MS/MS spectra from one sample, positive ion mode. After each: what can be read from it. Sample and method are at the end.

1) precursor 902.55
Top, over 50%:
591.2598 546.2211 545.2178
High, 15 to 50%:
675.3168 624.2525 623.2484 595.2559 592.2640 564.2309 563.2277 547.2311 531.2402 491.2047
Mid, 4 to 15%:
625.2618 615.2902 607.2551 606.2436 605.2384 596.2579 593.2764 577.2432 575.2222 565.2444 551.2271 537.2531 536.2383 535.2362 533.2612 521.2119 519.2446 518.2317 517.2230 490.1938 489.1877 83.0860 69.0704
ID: [M+H]+ of C55H72N4O7; a weak lead is C=Cc1c(C)c2cc3nc(c4c5[nH]c(cc6nc(cc1[nH]2)C(C=O)=C6CC)c(C)c5C(=O)C4(O)C(=O)OC)C(CCC(=O)OCC=C(C)CCCC(C)CCCC(C)CCCC(C)C)C3C or something close to it. What was isolated is the M+1 isotope of that ion. RT = 10.2 min

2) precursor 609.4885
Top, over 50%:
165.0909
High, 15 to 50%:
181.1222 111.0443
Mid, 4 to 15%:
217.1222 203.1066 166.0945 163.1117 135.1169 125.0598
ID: No annotation. RT = 10.2 min

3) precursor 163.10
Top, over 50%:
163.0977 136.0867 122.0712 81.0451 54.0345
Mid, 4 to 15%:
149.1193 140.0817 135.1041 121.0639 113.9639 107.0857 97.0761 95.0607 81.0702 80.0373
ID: Low-mass fragments fit 107.0857 C8H11+, 95.0607 C5H7N2+, 81.0451 C4H5N2+, 54.0345 C3H4N+. RT = 10.3 min

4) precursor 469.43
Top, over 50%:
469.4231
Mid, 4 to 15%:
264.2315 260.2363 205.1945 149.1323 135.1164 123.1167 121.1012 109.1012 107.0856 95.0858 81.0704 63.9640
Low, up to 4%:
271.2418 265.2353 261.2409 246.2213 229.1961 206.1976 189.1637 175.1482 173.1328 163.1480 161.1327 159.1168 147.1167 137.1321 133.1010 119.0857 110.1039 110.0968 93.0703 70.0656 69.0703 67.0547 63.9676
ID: Low-mass fragments fit 149.1323 C11H17+, 123.1167 C9H15+, 110.0968 C7H12N+, 109.1012 C8H13+, 107.0856 C8H11+, 95.0858 C7H11+, 81.0704 C6H9+, 70.0656 C4H8N+. RT = 10.3 min

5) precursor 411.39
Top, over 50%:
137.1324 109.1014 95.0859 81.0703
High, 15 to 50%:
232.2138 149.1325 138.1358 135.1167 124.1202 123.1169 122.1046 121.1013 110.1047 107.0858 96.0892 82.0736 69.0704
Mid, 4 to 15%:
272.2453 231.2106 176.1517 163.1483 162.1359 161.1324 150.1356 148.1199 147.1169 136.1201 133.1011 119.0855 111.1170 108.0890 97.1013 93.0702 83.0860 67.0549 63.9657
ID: Tentative composition C30H49+. What was isolated is the M+2 isotope of that ion. RT = 10.3 min

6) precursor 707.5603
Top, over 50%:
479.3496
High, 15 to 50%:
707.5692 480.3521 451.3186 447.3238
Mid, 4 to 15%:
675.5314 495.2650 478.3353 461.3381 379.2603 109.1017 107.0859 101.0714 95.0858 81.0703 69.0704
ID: Low-mass fragments fit 109.1017 C8H13+, 107.0859 C8H11+, 101.0714 C4H9N2O+, 95.0858 C7H11+, 81.0703 C6H9+, 69.0704 C5H9+. RT = 10.2 min

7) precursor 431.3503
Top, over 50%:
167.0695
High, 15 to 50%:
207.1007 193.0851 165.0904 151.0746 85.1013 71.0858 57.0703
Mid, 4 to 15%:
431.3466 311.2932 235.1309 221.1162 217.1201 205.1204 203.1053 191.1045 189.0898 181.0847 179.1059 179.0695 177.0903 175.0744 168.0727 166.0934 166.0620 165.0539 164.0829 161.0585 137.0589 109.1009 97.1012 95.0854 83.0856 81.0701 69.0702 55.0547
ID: Low-mass fragments fit 97.1012 C7H13+, 95.0854 C7H11+, 85.1013 C6H13+, 83.0856 C6H11+, 81.0701 C6H9+, 71.0858 C5H11+, 69.0702 C5H9+, 57.0703 C4H9+. RT = 10.2 min

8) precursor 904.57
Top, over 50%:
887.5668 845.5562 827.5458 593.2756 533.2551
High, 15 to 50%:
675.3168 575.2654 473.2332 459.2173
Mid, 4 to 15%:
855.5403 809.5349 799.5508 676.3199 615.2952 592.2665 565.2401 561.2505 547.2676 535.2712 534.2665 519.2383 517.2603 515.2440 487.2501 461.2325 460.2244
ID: Tentative composition C55H75N4O7+. What was isolated is the M+1 isotope of that ion. RT = 10.3 min

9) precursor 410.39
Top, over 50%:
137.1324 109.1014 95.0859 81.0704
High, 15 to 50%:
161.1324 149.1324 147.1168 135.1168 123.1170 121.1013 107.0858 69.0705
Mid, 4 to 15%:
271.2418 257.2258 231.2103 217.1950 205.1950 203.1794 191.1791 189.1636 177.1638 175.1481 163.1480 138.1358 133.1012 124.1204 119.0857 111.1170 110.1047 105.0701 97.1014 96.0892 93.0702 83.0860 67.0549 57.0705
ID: Low-mass fragments fit 149.1324 C11H17+, 137.1324 C10H17+, 123.1170 C9H15+, 109.1014 C8H13+, 107.0858 C8H11+, 95.0859 C7H11+, 81.0704 C6H9+, 69.0705 C5H9+. RT = 10.2 min

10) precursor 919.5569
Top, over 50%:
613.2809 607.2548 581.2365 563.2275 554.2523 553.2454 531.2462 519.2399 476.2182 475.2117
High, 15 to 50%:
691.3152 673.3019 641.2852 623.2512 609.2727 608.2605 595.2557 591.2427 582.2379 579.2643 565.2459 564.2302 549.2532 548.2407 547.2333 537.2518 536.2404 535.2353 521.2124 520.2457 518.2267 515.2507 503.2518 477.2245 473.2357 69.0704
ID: Low-mass fragments fit 69.0704 C5H9+. RT = 10.2 min

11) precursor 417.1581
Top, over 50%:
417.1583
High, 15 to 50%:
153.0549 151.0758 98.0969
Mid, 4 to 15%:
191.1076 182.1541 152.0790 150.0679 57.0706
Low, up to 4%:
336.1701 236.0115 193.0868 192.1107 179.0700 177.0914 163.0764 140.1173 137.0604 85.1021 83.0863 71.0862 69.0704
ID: Low-mass fragments fit 98.0969 C6H12N+, 83.0863 C6H11+, 71.0862 C5H11+, 69.0704 C5H9+, 57.0706 C4H9+. RT = 10.3 min

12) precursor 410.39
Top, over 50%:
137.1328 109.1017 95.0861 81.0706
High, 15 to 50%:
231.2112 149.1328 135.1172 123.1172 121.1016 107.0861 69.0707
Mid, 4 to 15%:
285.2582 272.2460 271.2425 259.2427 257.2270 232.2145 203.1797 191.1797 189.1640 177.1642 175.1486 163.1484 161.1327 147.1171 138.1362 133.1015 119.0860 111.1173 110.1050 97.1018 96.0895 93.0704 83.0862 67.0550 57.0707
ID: Low-mass fragments fit 149.1328 C11H17+, 137.1328 C10H17+, 123.1172 C9H15+, 109.1017 C8H13+, 107.0861 C8H11+, 95.0861 C7H11+, 81.0706 C6H9+, 69.0707 C5H9+. RT = 10.3 min

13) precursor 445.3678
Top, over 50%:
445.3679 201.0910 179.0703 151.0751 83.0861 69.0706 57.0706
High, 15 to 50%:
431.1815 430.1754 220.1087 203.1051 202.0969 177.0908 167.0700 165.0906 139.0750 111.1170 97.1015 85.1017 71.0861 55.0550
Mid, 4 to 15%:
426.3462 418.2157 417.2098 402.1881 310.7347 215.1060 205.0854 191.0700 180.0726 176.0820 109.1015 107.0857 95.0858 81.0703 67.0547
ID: Low-mass fragments fit 111.1170 C8H15+, 97.1015 C7H13+, 85.1017 C6H13+, 83.0861 C6H11+, 71.0861 C5H11+, 69.0706 C5H9+, 57.0706 C4H9+, 55.0550 C4H7+. RT = 10.3 min

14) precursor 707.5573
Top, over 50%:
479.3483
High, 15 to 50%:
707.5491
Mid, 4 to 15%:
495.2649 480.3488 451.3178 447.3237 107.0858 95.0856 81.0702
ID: Not annotated. RT = 10.2 min

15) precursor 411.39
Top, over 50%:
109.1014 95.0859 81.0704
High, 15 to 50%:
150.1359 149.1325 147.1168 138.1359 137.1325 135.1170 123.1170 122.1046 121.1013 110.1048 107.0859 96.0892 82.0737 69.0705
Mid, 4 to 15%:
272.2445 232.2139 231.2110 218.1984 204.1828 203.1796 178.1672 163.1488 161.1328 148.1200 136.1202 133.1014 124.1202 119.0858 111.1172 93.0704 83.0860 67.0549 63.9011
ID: Tentative composition C30H49+. What was isolated is the M+2 isotope of that ion. RT = 10.2 min

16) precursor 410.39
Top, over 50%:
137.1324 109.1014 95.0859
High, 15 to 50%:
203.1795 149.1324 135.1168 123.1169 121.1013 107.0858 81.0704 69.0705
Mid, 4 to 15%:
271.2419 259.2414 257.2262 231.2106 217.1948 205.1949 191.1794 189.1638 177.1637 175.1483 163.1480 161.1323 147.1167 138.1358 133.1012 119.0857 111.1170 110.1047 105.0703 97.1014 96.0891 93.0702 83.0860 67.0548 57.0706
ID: Low-mass fragments fit 149.1324 C11H17+, 137.1324 C10H17+, 123.1169 C9H15+, 109.1014 C8H13+, 107.0858 C8H11+, 95.0859 C7H11+, 81.0704 C6H9+, 69.0705 C5H9+. RT = 10.2 min

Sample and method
Source: Euphorbiaceae
Acquired on: Q-Exactive Plus
Preparation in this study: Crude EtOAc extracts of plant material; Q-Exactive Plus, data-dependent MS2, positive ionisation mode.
Material: plant crude extract
Setting: New Caledonia
Extract: ethyl acetate
Method: Q-Exactive Plus, ddMS2, positive mode
Project: New Caledonian Euphorbiaceae part1
